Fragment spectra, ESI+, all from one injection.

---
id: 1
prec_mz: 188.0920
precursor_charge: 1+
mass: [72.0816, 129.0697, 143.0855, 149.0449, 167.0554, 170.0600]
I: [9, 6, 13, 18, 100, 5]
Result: Reads as siloxane background ion. Elutes at 2.0 min.

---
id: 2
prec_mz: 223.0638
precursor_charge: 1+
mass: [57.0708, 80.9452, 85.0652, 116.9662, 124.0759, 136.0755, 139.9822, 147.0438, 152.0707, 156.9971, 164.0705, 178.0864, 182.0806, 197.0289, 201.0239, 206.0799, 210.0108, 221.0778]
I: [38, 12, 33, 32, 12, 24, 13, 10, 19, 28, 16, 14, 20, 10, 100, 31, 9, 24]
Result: Fragments with one fitting formula: 136.0755 C8H10NO+, 85.0652 C5H9O+. Formula: undetermined. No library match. Elutes at 1.7 min.

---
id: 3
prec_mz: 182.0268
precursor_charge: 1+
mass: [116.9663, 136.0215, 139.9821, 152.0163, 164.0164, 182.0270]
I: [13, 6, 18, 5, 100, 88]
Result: Ion C8H8NO2S+, likely [M+H]+ of C8H7NO2S; structure open. Elutes at 2.0 min.
Annotated peaks: 136.0215 = C7H6NS+ loss of CH2O2; 152.0163 = C7H6NOS+ loss of CH2O; 164.0164 = C8H6NOS+ loss of H2O; 182.0270 = precursor
Ranked candidates for C8H7NO2S [M+H]+: OCc1ccc(-c2nccs2)o1 (in silico), p=0.21; not listed, p=0.79

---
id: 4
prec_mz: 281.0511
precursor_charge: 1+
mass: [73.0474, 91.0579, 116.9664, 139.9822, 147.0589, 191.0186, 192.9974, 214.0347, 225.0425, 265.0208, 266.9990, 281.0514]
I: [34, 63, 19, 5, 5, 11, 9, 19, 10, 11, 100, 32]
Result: Reads as siloxane background ion. Elutes at 2.3 min.

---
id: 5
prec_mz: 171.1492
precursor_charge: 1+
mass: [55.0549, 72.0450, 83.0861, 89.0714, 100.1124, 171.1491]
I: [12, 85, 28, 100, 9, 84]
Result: Ion C9H19N2O+, likely [M+H]+ of C9H18N2O; structure open. Elutes at 2.0 min.
Annotated peaks: 55.0549 = C4H7+ loss of C5H12N2O; 72.0450 = C3H6NO+ loss of C6H13N; 83.0861 = C6H11+ loss of C3H8N2O; 89.0714 = C3H9N2O+ loss of C6H10; 100.1124 = C6H14N+ loss of C3H5NO; 171.1491 = precursor
Ranked candidates for C9H18N2O [M+H]+: 3-Cyclohexyl-1,1-dimethylurea, CN(C)C(=O)NC1CCCCC1, p=0.28; not listed, p=0.72

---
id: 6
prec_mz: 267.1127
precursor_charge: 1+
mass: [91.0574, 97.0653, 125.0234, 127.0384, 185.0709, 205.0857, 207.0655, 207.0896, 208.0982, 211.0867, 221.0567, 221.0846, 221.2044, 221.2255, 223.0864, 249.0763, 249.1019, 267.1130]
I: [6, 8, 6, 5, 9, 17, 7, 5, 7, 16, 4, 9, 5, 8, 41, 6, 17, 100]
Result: Ion C16H15N2O2+, likely [M+H]+ of C16H14N2O2; structure open. Elutes at 1.9 min.
Annotated peaks: 97.0653 = C6H9O+ loss of C10H6N2O; 185.0709 = C11H9N2O+ loss of C5H6O; 211.0867 = C13H11N2O+ loss of C3H4O; 221.0846 = C15H11NO+•; 223.0864 = C14H11N2O+ loss of C2H4O; 249.1019 = C16H13N2O+ loss of H2O; 267.1130 = precursor
Ranked candidates for C16H14N2O2 [M+H]+: CC(=O)CCC(=O)c1nccc2c1[nH]c1ccccc12 (in silico), p=0.07; O=CCCCC(=O)c1nccc2c1[nH]c1ccccc12 (in silico), p=0.07; not listed, p=0.86

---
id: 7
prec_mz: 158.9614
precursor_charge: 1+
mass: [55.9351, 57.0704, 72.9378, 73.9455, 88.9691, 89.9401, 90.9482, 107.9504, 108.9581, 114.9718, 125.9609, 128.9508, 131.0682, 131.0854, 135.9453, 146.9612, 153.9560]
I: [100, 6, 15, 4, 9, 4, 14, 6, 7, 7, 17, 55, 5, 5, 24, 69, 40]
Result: Reads as inorganic or metal-containing ion. Elutes at 2.1 min.

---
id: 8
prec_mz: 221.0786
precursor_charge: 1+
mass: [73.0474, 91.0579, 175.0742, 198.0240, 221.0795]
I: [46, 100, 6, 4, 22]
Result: Ion formula probably C10H14NaO4+. Another ion of the same compound would help confirm this. Some main peaks are unassigned, so the spectrum may be mixed. Elutes at 1.7 min.

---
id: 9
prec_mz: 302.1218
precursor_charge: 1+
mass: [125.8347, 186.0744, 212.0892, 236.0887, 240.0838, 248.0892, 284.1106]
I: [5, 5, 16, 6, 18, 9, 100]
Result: Composition C16H17N2O4+; not identified further. The selected precursor is its M+1 isotope peak. Elutes at 2.1 min.

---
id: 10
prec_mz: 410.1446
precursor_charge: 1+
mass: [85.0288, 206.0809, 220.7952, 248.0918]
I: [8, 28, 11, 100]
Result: Ion C19H24NO9+, likely [M+H]+ of C19H23NO9; structure open. Elutes at 2.1 min.
Annotated peaks: 85.0288 = C4H5O2+; 206.0809 = C11H12NO3+; 248.0918 = C13H14NO4+ loss of C6H10O5

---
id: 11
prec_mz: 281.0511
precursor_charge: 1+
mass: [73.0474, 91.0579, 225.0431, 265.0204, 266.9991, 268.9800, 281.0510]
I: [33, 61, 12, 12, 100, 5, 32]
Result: Reads as siloxane background ion. Elutes at 1.9 min.

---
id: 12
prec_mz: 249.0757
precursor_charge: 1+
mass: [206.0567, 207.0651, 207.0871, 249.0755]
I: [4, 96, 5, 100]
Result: Ion formula probably C13H13O5+. Another ion of the same compound would help confirm this. Elutes at 2.2 min.
Annotated peaks: 207.0651 = C11H11O4+ loss of C2H2O; 249.0755 = precursor

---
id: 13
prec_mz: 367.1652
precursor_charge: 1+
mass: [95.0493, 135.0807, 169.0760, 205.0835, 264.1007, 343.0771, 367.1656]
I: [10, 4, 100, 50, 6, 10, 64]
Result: Ion formula probably C21H23N2O4+. Elutes at 2.2 min.
Annotated peaks: 95.0493 = C6H7O+; 135.0807 = C9H11O+; 169.0760 = C11H9N2+ loss of C10H14O4; 367.1656 = precursor

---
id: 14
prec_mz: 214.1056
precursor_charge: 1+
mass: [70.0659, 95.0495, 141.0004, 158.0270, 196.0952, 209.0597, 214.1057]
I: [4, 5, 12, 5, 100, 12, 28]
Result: Ion formula probably C8H17NNaO4+. This scan alone may not settle the call. Elutes at 1.7 min.
Annotated peaks: 70.0659 = C4H8N+ loss of C4H9NaO4; 95.0495 = C6H7O+ loss of C2H10NNaO3; 196.0952 = C8H15NNaO3+ loss of H2O; 214.1057 = precursor

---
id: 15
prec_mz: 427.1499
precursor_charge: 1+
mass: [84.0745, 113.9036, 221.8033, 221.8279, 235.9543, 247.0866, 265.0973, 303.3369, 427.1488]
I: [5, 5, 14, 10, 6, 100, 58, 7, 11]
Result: Ion formula probably C22H23N2O7+. Elutes at 2.1 min.
Annotated peaks: 247.0866 = C16H11N2O+ loss of C6H12O6; 265.0973 = C16H13N2O2+ loss of C6H10O5; 427.1488 = precursor

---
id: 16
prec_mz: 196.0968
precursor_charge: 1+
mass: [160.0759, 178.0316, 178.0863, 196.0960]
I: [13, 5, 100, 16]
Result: Ion C10H14NO3+, likely [M+H]+ of C10H13NO3; structure open. Elutes at 1.8 min.
Annotated peaks: 160.0759 = C10H10NO+ loss of 2 H2O; 178.0863 = C10H12NO2+ loss of H2O; 196.0960 = precursor
Ranked candidates for C10H13NO3 [M+H]+: CCCNc1c(O)cccc1C(=O)O, p=0.10; 2-(4-hydroxyanilino)butanoic acid, CCC(Nc1ccc(O)cc1)C(=O)O, p=0.04; not listed, p=0.86

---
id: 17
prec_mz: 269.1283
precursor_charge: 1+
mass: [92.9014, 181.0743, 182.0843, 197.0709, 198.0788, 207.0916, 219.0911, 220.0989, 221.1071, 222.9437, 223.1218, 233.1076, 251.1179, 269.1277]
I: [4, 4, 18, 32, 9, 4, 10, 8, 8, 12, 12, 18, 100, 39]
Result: Tentatively 5-(9H-pyrido[3,4-b]indol-1-yl)pent-2-ene-1,5-diol, OCC=CCC(O)c1nccc2c1[nH]c1ccccc12 or a related isomer (C16H16N2O2, [M+H]+). Elutes at 2.0 min.
Annotated peaks: 182.0843 = C12H10N2+•; 197.0709 = C12H9N2O+ loss of C4H8O; 207.0916 = C14H11N2+ loss of C2H6O2; 221.1071 = C15H13N2+ loss of CH4O2; 233.1076 = C16H13N2+ loss of 2 H2O; 251.1179 = C16H15N2O+ loss of H2O; 269.1277 = precursor
Ranked candidates for C16H16N2O2 [M+H]+: 5-(9H-pyrido[3,4-b]indol-1-yl)pent-2-ene-1,5-diol, OCC=CCC(O)c1nccc2c1[nH]c1ccccc12, p=0.34; C=C(CO)CC(O)c1nccc2c1[nH]c1ccccc12 (in silico), p=0.05; [(2R,5S)-5-(9H-pyrido[3,4-b]indol-1-yl)oxolan-2-yl]methanol, OCC1CCC(c2nccc3c2[nH]c2ccccc23)O1, p=0.04; not listed, p=0.57

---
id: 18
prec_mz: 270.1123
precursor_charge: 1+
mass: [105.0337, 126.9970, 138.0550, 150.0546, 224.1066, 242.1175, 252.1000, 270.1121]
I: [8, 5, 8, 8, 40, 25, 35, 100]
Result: Ion C16H16NO3+, likely [M+H]+ of C16H15NO3; structure open. Elutes at 2.0 min.
Annotated peaks: 105.0337 = C7H5O+ loss of C9H11NO2; 138.0550 = C7H8NO2+ loss of C9H8O; 150.0546 = C8H8NO2+ loss of C8H8O; 224.1066 = C15H14NO+ loss of CH2O2; 242.1175 = C15H16NO2+ loss of CO; 270.1121 = precursor
Ranked candidates for C16H15NO3 [M+H]+: N-Benzoyl-l-phenylalanine, O=C(NC(Cc1ccccc1)C(=O)O)c1ccccc1, p=0.17; CC1OC(=O)C2=C1N1CCc3ccccc3C1CC2=O, p=0.04; not listed, p=0.79

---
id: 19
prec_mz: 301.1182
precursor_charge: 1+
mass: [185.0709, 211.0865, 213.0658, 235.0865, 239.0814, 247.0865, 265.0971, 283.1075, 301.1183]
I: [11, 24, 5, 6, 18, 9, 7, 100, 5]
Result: [M+H]+ of C16H16N2O4; best candidate, uncertain: 3,4,5-trihydroxy-1-(9H-pyrido[3,4-b]indol-1-yl)pentan-1-one, O=C(CC(O)C(O)CO)c1nccc2c1[nH]c1ccccc12. Elutes at 1.7 min.
Annotated peaks: 185.0709 = C11H9N2O+ loss of C5H8O3; 211.0865 = C13H11N2O+ loss of C3H6O3; 213.0658 = C12H9N2O2+ loss of C4H8O2; 235.0865 = C15H11N2O+ loss of CH6O3; 239.0814 = C14H11N2O2+ loss of C2H6O2; 247.0865 = C16H11N2O+ loss of 3 H2O; 265.0971 = C16H13N2O2+ loss of 2 H2O; 283.1075 = C16H15N2O3+ loss of H2O; 301.1183 = precursor
Ranked candidates for C16H16N2O4 [M+H]+: 3,4,5-trihydroxy-1-(9H-pyrido[3,4-b]indol-1-yl)pentan-1-one, O=C(CC(O)C(O)CO)c1nccc2c1[nH]c1ccccc12, p=0.64; 3,4,5-trihydroxy-2-(9H-pyrido[3,4-b]indol-1-yl)pentanal, O=CC(c1nccc2c1[nH]c1ccccc12)C(O)C(O)CO, p=0.03; not listed, p=0.33

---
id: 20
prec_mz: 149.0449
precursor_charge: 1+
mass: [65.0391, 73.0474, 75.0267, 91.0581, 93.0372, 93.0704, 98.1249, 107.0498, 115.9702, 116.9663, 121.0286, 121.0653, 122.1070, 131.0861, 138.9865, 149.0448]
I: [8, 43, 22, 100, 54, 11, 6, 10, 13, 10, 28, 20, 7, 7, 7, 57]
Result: Formula: undetermined. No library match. Elutes at 2.1 min.

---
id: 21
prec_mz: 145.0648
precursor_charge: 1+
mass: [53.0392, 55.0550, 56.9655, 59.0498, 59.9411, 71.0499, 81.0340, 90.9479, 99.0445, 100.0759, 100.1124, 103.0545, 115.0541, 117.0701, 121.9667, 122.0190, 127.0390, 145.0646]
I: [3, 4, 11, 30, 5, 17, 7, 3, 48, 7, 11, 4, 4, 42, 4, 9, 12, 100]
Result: Composition C10H9O+; not identified further. Elutes at 1.8 min.

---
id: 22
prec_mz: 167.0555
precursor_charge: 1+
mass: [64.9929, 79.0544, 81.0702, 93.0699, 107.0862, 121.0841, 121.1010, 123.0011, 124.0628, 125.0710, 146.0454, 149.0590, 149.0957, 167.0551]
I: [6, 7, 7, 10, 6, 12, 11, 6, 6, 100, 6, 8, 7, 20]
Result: Formula: undetermined. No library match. Elutes at 2.1 min.

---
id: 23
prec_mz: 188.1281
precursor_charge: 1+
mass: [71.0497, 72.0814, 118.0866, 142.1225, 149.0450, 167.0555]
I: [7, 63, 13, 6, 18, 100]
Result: Ion C9H18NO3+, likely [M+H]+ of C9H17NO3; structure open. Some main peaks are unassigned, so the spectrum may be mixed. Elutes at 1.8 min.

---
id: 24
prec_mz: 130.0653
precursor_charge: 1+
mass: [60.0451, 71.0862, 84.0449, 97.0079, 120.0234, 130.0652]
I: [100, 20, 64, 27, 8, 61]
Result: Ion formula probably C9H8N+. This scan alone may not settle the call. Some main peaks are unassigned, so the spectrum may be mixed. Elutes at 2.0 min.

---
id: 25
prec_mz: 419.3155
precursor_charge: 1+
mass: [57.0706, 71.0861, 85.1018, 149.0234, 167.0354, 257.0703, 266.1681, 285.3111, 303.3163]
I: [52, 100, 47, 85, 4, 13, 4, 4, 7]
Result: Ion C26H43O4+, likely [M+H]+ of C26H42O4; structure open. Likely class: Benzene and substituted derivatives. Elutes at 2.1 min.
Annotated peaks: 57.0706 = C4H9+; 71.0861 = C5H11+; 85.1018 = C6H13+; 149.0234 = C8H5O3+
Ranked candidates for C26H42O4 [M+H]+: Diisononyl phthalate, CC(C)CCCCCCOC(=O)c1ccccc1C(=O)OCCCCCCC(C)C, p=0.30; Bis(3,5,5-trimethylhexyl) phthalate, CC(CCOC(=O)c1ccccc1C(=O)OCCC(C)CC(C)(C)C)CC(C)(C)C, p=0.05; bis(2,4-dimethylheptyl) benzene-1,2-dicarboxylate, CCCC(C)CC(C)COC(=O)c1ccccc1C(=O)OCC(C)CC(C)CCC, p=0.03; not listed, p=0.62

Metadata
The study covers: Botrytis cinerea, Bacillus subtilis
Instrument: Q Exactive HF
Preparation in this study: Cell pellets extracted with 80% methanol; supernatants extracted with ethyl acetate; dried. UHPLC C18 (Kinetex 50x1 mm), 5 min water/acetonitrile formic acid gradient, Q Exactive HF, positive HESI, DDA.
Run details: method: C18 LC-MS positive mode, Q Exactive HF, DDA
Project: Botrytis-Bacillus - Interaction
